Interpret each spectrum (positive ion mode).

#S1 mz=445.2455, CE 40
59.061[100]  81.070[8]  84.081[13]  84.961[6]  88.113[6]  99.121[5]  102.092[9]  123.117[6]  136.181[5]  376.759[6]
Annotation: Formula candidates: C24H29N8O+ (score 0.08, explains 72%). Low-mass fragments fit 123.117 C9H15+, 88.113 C5H14N+, 84.081 C5H10N+, 81.070 C6H9+, 59.061 C2H7N2+. Retention time: 0.8 min.

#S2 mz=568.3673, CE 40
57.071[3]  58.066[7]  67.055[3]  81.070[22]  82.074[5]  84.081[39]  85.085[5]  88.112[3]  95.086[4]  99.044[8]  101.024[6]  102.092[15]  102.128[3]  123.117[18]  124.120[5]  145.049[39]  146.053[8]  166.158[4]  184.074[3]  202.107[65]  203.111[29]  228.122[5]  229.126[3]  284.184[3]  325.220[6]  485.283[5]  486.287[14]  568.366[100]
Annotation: Ion C30H51N2O8+, likely [M+H]+ of C30H50N2O8; structure open. What was isolated is the M+1 isotope of that ion. Retention time: 0.8 min.

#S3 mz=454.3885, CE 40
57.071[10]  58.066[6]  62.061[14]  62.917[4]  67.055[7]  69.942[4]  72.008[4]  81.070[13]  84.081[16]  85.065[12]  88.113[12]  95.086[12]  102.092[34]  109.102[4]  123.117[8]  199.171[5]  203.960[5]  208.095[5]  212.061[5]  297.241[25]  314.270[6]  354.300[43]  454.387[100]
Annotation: Low-mass fragments fit 123.117 C9H15+, 109.102 C8H13+, 95.086 C7H11+, 88.113 C5H14N+, 84.081 C5H10N+, 81.070 C6H9+, 72.008 C2H2NO2+, 67.055 C5H7+, 62.061 C2H8NO+, 58.066 C3H8N+, 57.071 C4H9+. Retention time: 0.8 min.

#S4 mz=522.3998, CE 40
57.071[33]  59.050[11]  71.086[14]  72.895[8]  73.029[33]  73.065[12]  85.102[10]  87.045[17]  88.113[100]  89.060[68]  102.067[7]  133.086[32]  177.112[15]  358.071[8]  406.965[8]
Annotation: Formula candidates: C27H56NO8+ (score 0.76, explains 88%). Assuming C27H56NO8+: main product ions: 87.045 C4H7O2+, 85.102 C6H13+, 73.065 C4H9O+, 73.029 C3H5O2+, 71.086 C5H11+, 59.050 C3H7O+, 57.071 C4H9+. Retention time: 0.8 min.

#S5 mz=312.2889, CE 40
55.055[16][C4H7+]  67.055[8][C5H7+]  69.071[23][C5H9+]  73.029[20][C3H5O2+]  79.055[9][C6H7+]  83.086[8][C6H11+]  93.070[8][C7H9+]  95.086[10][C7H11+]  97.065[9][C6H9O+]  99.045[56][C5H7O2+]  121.102[9][C9H13+]  133.085[7]  135.117[10][C10H15+]  167.159[7]  191.179[9]  192.986[7]  218.985[11]  237.178[7]  253.215[66][C16H29O2+ (loss of C3H9N)]  312.290[100][C19H38NO2+ precursor]
Annotation: Ion C19H38NO2+, likely [M]+ of C19H38NO2; structure open. Likely class: Organonitrogen compounds. Retention time: 0.9 min.

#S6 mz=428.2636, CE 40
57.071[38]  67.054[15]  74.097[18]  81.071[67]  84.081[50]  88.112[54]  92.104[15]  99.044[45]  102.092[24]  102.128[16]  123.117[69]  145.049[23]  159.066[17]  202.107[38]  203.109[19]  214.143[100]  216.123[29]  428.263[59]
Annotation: Low-mass fragments fit 123.117 C9H15+, 102.128 C6H16N+, 88.112 C5H14N+, 84.081 C5H10N+, 81.071 C6H9+, 74.097 C4H12N+, 67.054 C5H7+, 57.071 C4H9+. Retention time: 0.9 min.

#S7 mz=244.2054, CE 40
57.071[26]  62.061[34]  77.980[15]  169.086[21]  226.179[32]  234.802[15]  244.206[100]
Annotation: Ion formula C17H26N+; adduct and structure open. A better scan would help confirm this. Retention time: 0.9 min.

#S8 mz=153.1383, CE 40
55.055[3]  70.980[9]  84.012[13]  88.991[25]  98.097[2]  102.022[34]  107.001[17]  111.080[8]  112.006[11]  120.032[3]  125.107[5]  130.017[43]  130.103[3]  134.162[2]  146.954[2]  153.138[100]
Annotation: Best ion formula, uncertain: C9H17N2+. Much of the strong signal is not assigned to this ion. Retention time: 0.9 min.

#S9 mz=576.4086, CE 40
57.071[80][C4H9+]  61.962[7]  87.045[17][C4H7O2+]  89.060[100][C4H9O2+]  91.055[9][C7H7+]  93.070[9][C7H9+]  121.065[36][C8H9O+]  133.086[65][C6H13O3+]  147.080[18][C10H11O+]  150.067[9]  165.091[21][C10H13O2+]  174.820[8]  177.111[22]  199.213[7]  233.190[26][C16H25O+]  277.215[53]  321.242[14]  354.416[7]  447.257[21]  559.383[38][C30H55O9+ (loss of NH3)]  576.410[12][C30H58NO9+ precursor]
Annotation: Tentatively Anapoe-X-114, CC(C)(C)CC(C)(C)c1ccc(OCCOCCOCCOCCOCCOCCOCCOCCO)cc1 (C30H54O9, [M+NH4]+). Retention time: 0.9 min.
Ranked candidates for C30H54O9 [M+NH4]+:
- 0.53 Anapoe-X-114, CC(C)(C)CC(C)(C)c1ccc(OCCOCCOCCOCCOCCOCCOCCOCCO)cc1
- 0.11 CCCCCCCCc1ccc(OCCOCCOCCOCCOCCOCCOCCOCCO)cc1
- 0.36 something else

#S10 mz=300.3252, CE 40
57.070[5][C4H9+]  58.066[3][C3H8N+]  59.050[5][C3H7O+]  71.073[2]  86.097[19][C5H12N+]  87.045[3]  89.060[6]  100.076[3]  104.107[5][C5H14NO+]  106.065[5]  123.876[2]  133.085[3]  162.013[2]  195.191[2]  242.284[6][C16H36N+ (loss of C3H6O)]  283.174[8]  300.325[100][C19H42NO+ precursor]
Annotation: [M]+ of C19H42NO; a weak lead is 2-hydroxypropyl-dimethyl-tetradecylazanium, CCCCCCCCCCCCCC[N+](C)(C)CC(C)O or something close to it. Retention time: 1.0 min.
Ranked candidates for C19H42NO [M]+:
- 0.64 2-hydroxypropyl-dimethyl-tetradecylazanium, CCCCCCCCCCCCCC[N+](C)(C)CC(C)O
- 0.36 something else

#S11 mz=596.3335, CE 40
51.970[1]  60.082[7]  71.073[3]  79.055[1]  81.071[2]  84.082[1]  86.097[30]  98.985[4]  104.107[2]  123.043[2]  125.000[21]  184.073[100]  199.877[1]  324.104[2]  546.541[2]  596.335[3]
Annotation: Low-mass fragments fit 86.097 C5H12N+, 60.082 C3H10N+. Retention time: 1.0 min.

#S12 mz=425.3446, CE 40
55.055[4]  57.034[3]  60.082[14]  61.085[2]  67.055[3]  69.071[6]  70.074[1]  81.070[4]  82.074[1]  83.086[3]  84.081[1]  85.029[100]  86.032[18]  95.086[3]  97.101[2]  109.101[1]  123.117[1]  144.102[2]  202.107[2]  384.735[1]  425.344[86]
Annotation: Ion formula C25H46NO4+; adduct and structure open. Likely class: Fatty Acyls. What was isolated is the M+1 isotope of that ion. Retention time: 1.1 min.

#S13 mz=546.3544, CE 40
57.071[5][C4H9+]  60.082[6][C3H10N+]  71.074[3]  71.086[7][C5H11+]  85.102[4][C6H13+]  86.097[31][C5H12N+]  87.045[2]  89.060[18]  91.055[3]  93.070[2]  98.985[3]  104.107[3]  121.065[8][C8H9O+]  125.000[21][C2H6O4P+]  133.086[13]  135.080[1]  147.080[2]  149.096[1]  165.090[3]  177.112[4]  184.073[100]  209.117[2]  247.205[4][C17H27O+]  291.231[7][C19H31O2+]  315.179[1]  335.257[2]  403.231[7]  529.372[8]
Annotation: Ion C28H53NO7P+, likely [M+H]+ of C28H52NO7P; structure open. Likely class: Glycerophospholipids. The spectrum may be mixed. Retention time: 1.1 min.

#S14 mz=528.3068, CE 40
55.055[11][C4H7+]  57.035[7][C3H5O+]  57.071[17][C4H9+]  67.055[21][C5H7+]  79.055[26][C6H7+]  81.070[42][C6H9+]  84.081[17][C5H10N+]  88.113[17][C5H14N+]  89.060[31]  91.055[21][C7H7+]  93.070[20][C7H9+]  95.086[21][C7H11+]  101.024[14][C4H5O3+]  102.092[10][C5H12NO+]  105.070[11][C8H9+]  115.039[8][C5H7O3+]  121.101[8][C9H13+]  123.117[26][C9H15+]  131.085[15][C10H11+]  133.086[20]  145.050[17][C6H9O4+]  159.066[10][C7H11O4+]  216.122[19]  259.053[9]  297.349[10]  314.233[47][C17H32NO4+]  387.288[100][C25H39O3+]
Annotation: A weak lead: CAR 22:5;O, C29H47NO5, [M+K]+. This ion alone may not settle the call. Retention time: 1.1 min.

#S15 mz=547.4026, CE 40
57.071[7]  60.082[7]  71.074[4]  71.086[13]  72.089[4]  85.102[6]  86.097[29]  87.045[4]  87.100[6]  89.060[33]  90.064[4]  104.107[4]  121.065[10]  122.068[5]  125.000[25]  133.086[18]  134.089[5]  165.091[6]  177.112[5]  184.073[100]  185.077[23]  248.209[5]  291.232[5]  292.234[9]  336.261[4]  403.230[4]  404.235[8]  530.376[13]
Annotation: Neutral losses: NH3 to 530.376. Low-mass fragments fit 89.060 C4H9O2+, 86.097 C5H12N+, 85.102 C6H13+, 71.086 C5H11+, 60.082 C3H10N+, 57.071 C4H9+. Retention time: 1.1 min.

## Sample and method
Source: Mus musculus
Instrument: Thermo Q Exactive Plus Orbitrap
Sample metadata: method: positive ion mode, reversed phase C18; treatment: transverse aortic constriction; material: heart; time: 2 weeks post-surgery; genotype: Fgf21 floxed control (wild type)
Project: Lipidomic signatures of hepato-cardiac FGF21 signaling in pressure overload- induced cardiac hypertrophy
